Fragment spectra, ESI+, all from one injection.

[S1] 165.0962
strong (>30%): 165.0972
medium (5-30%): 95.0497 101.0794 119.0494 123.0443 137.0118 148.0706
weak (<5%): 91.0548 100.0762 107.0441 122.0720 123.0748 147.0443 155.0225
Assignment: Ion formula probably C7H10N5+. What was isolated is the M+1 isotope of that ion. RT 2.3 min.

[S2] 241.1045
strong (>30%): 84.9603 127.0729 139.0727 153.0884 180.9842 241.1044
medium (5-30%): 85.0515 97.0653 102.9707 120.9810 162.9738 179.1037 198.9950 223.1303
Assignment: Ion formula probably C8H13N6O3+. RT 2.5 min.
Peaks:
- 179.1037 C7H11N6+ (CH2O3 lost)
- 241.1044 C8H13N6O3+ precursor
Ranked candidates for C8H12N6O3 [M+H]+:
- Nc1nc(N)nc(NC(=O)CCCC(=O)O)n1, p=10%
- not listed, p=90%

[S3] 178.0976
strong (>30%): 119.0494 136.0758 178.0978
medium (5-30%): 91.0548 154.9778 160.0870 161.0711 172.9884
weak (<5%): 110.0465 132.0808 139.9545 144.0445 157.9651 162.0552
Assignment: Ion formula probably C9H12N3O+. This spectrum alone may not be enough to confirm it. RT 2.7 min.
Peaks:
- 91.0548 C7H7+ (C2H5N3O lost)
- 119.0494 C8H7O+ (CH5N3 lost)
- 136.0758 C8H10NO+ (CH2N2 lost)
- 160.0870 C9H10N3+ (H2O lost)
- 161.0711 C9H9N2O+ (NH3 lost)
- 178.0978 C9H12N3O+ precursor

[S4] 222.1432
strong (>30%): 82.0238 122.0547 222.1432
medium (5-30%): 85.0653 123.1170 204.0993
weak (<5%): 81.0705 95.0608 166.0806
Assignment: Ion formula probably C11H23ClNO+. What was isolated is the M+2 isotope of that ion. RT 2.7 min.

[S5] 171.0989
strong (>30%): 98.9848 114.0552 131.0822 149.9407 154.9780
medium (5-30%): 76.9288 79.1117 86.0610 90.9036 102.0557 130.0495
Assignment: Fragments with one fitting formula: 114.0552 C5H8NO2+. No formula scored well. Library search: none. RT 2.8 min.

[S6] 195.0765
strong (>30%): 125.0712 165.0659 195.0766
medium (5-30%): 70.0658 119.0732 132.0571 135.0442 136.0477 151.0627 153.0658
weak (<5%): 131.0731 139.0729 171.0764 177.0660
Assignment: The ion is C9H11N2O3+. This scan alone may not settle the call. RT 2.8 min.
Peaks:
- 70.0658 C4H8N+
- 119.0732 C8H9N+•
- 125.0712 C6H9N2O+ (C3H2O2 lost)
- 135.0442 C8H7O2+ (CH4N2O lost)
- 153.0658 C7H9N2O2+ (C2H2O lost)
- 165.0659 C8H9N2O2+ (CH2O lost)
- 177.0660 C9H9N2O2+ (H2O lost)
- 195.0766 C9H11N2O3+ precursor

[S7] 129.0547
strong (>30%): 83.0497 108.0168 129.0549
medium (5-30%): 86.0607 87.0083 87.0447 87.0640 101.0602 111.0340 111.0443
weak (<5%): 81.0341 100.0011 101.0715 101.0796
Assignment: Ion C6H9O3+, likely [M+H]+ of C6H8O3; structure open. RT 3.0 min.
Peaks:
- 81.0341 C5H5O+ (CH4O2 lost)
- 83.0497 C5H7O+ (CH2O2 lost)
- 87.0083 C3H3O3+ (C3H6 lost)
- 87.0447 C4H7O2+ (C2H2O lost)
- 101.0602 C5H9O2+ (CO lost)
- 111.0443 C6H7O2+ (H2O lost)
- 129.0549 C6H9O3+ precursor

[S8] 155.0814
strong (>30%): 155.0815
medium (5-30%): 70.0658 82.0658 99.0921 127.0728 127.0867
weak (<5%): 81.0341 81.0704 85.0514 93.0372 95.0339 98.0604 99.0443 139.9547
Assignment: Likely Cyclo-prolylglycine, O=C1NCC(=O)N2CCCC12 or a close isomer (C7H10N2O2, [M+H]+). Likely class: Carboxylic acids and derivatives. RT 3.0 min.
Peaks:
- 70.0658 C4H8N+ (C3H3NO2 lost)
- 81.0341 C5H5O+ (C2H6N2O lost)
- 81.0704 C6H9+ (CH2N2O2 lost)
- 82.0658 C5H8N+ (C2H3NO2 lost)
- 98.0604 C5H8NO+ (C2H3NO lost)
- 99.0443 C5H7O2+ (C2H4N2 lost)
- 99.0921 C5H11N2+ (C2O2 lost)
- 127.0867 C6H11N2O+ (CO lost)
- 155.0815 C7H11N2O2+ precursor
Ranked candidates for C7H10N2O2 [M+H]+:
- Cyclo-prolylglycine, O=C1NCC(=O)N2CCCC12, p=88%
- not listed, p=12%

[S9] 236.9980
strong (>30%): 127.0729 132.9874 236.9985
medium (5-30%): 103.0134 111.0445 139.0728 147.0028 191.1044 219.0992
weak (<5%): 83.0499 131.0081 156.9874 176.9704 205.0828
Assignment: Likely inorganic or metal-containing ion. RT 3.0 min.

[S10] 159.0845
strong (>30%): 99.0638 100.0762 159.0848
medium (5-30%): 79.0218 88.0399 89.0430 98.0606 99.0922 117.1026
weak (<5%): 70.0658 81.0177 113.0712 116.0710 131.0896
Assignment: The ion is C7H12NO3+. What was isolated is the M+1 isotope of that ion. RT 3.3 min.

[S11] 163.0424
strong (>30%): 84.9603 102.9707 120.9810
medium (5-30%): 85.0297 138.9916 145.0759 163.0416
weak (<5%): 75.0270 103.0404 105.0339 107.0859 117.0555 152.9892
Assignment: Probably not a sample metabolite as such: calcium adduct ion, CaC8H11O+. RT 3.4 min.

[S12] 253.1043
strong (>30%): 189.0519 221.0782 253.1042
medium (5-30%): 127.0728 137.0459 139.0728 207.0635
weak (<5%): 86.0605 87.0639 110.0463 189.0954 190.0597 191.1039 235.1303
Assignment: Neutral losses: CH4O to 221.0782, C2H6O to 207.0635. Formula candidates: C9H13N6O3+ (score 0.81, explains 79%). Top candidate: [M+H]+ of C9H12N6O3. Under C9H13N6O3+: fragments: 221.0782 C8H9N6O2+, 207.0635 C7H7N6O2+, 191.1039 C8H11N6+, 189.0519 C7H5N6O+, 137.0459 C5H5N4O+, 86.0605 C4H8NO+. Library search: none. RT 3.6 min.

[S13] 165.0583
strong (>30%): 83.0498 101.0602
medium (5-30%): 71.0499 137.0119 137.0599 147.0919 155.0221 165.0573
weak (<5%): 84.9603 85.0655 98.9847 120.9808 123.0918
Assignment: Ion formula probably C6H13O3S+. RT 4.2 min.
Peaks:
- 71.0499 C4H7O+ (C2H6O2S lost)
- 83.0498 C5H7O+ (CH6O2S lost)
- 101.0602 C5H9O2+ (CH4OS lost)
- 165.0573 C6H13O3S+ precursor

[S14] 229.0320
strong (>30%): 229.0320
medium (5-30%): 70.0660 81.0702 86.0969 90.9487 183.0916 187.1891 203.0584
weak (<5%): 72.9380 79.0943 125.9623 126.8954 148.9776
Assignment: No formula scored well. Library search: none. RT 4.3 min.

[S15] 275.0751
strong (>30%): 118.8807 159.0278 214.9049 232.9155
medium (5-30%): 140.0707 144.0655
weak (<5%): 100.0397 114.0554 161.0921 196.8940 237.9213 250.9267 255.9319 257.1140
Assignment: The ion is C10H12N4NaO4+. Some main peaks are unassigned, so the spectrum may be mixed. RT 4.3 min.

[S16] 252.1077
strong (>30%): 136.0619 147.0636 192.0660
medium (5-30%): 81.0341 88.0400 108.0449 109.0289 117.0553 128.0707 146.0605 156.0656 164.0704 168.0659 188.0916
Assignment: Neutral losses: CH2O2 + H2O to 188.0916. Fragments with one fitting formula: 136.0619 C5H6N5+, 128.0707 C6H10NO2+, 117.0553 C5H9O3+, 109.0289 C6H5O2+, 108.0449 C6H6NO+, 88.0400 C3H6NO2+, 81.0341 C5H5O+. No formula scored well. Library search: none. RT 4.4 min.

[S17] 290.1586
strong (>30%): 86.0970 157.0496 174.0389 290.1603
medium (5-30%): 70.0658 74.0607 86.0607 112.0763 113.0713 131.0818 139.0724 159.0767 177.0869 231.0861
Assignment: Neutral losses: C3H9N to 231.0861. Fragments with one fitting formula: 131.0818 C5H11N2O2+, 113.0713 C5H9N2O+, 112.0763 C6H10NO+, 86.0970 C5H12N+, 86.0607 C4H8NO+, 74.0607 C3H8NO+, 70.0658 C4H8N+. No formula scored well. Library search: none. RT 4.5 min.

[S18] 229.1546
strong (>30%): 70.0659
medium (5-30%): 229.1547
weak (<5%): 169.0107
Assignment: Ion C11H21N2O3+, likely [M+H]+ of C11H20N2O3; structure open. RT 4.5 min.
Peaks:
- 70.0659 C4H8N+
- 229.1547 C11H21N2O3+ precursor
Ranked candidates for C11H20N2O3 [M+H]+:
- Pro-ile, CCC(C)C(NC(=O)C1CCCN1)C(=O)O, p=29%
- not listed, p=71%

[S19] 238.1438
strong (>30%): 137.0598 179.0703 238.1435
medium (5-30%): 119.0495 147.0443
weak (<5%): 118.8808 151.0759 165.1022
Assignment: Ion C13H20NO3+, likely [M]+ of C13H20NO3; structure open. RT 4.8 min.
Peaks:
- 119.0495 C8H7O+
- 137.0598 C8H9O2+
- 179.0703 C10H11O3+ (C3H9N lost)
- 238.1435 C13H20NO3+ precursor
Ranked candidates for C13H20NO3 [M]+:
- COC(=O)C(Cc1ccc(O)cc1)[N+](C)(C)C (in silico), p=22%
- not listed, p=78%

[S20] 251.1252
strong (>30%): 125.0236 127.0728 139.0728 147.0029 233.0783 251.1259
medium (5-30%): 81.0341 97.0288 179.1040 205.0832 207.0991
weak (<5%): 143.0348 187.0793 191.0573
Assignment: Ion formula probably C12H20NaO4+. RT 5.0 min.
Peaks:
- 81.0341 C5H5O+
- 97.0288 C5H5O2+
- 125.0236 C6H5O3+
- 127.0728 C5H12NaO2+
- 139.0728 C6H12NaO2+
- 179.1040 C9H16NaO2+ (C3H4O2 lost)
- 205.0832 C10H14NaO3+ (C2H6O lost)
- 207.0991 C10H16NaO3+ (C2H4O lost)
- 251.1259 C12H20NaO4+ precursor

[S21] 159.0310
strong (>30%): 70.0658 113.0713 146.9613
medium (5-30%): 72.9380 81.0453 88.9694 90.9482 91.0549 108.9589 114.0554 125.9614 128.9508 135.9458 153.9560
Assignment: Fragments with one fitting formula: 81.0453 C4H5N2+, 70.0658 C4H8N+. No formula scored well. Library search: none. RT 5.2 min.

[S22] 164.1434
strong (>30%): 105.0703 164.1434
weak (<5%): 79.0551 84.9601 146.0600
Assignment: Ion formula probably C11H18N+. This spectrum alone may not be enough to confirm it. RT 5.2 min.
Peaks:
- 105.0703 C8H9+ (C3H9N lost)
- 164.1434 C11H18N+ precursor

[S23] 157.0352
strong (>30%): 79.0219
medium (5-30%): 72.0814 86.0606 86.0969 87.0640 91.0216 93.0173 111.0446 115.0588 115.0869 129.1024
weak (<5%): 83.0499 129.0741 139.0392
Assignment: Possibly a dimer of the ion at 79.0219. Fragments with one fitting formula: 86.0606 C4H8NO+. No formula scored well. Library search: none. RT 5.4 min.

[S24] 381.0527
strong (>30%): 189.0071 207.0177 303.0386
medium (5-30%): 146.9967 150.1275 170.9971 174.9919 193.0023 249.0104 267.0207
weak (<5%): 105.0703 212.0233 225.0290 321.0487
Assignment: Neutral losses: C5H8O4 to 249.0104. Fragments with one fitting formula: 150.1275 C10H16N+. No formula scored well. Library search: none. RT 5.5 min.

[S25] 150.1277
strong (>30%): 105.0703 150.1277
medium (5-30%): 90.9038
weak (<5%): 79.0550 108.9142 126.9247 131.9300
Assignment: Ion formula probably C10H16N+. This spectrum alone may not be enough to confirm it. RT 6.0 min.
Peaks:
- 105.0703 C8H9+ (C2H7N lost)
- 150.1277 C10H16N+ precursor

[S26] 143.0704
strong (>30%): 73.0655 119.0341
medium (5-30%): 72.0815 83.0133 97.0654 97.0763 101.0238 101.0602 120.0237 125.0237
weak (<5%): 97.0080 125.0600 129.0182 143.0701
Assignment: The ion is C7H11O3+. Some main peaks are unassigned, so the spectrum may be mixed. RT 6.5 min.

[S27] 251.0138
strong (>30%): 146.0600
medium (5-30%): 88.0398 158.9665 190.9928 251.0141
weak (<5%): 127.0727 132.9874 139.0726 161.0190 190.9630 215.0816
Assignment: Neutral losses: C2H4O2 to 190.9928. No formula scored well. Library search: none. RT 6.6 min.

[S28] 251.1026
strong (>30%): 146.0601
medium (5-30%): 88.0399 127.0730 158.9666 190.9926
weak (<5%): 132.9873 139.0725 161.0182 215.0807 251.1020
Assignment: Ion C12H15N2O4+, likely [M+H]+ of C12H14N2O4; structure open. RT 6.6 min.
Peaks:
- 88.0399 C3H6NO2+
- 146.0601 C9H8NO+
- 251.1020 C12H15N2O4+ precursor
Ranked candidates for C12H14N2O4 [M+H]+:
- COC(=O)C(N)CC1(O)C(=O)Nc2ccccc21 (in silico), p=10%
- not listed, p=90%

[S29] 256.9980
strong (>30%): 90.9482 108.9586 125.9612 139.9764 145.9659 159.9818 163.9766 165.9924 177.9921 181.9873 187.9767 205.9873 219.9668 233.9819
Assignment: Likely inorganic or metal-containing ion. RT 6.6 min.

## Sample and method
Organism listed for the study: Streptomyces
Mass spectrometer: Q Exactive
Extract: methanol
Study: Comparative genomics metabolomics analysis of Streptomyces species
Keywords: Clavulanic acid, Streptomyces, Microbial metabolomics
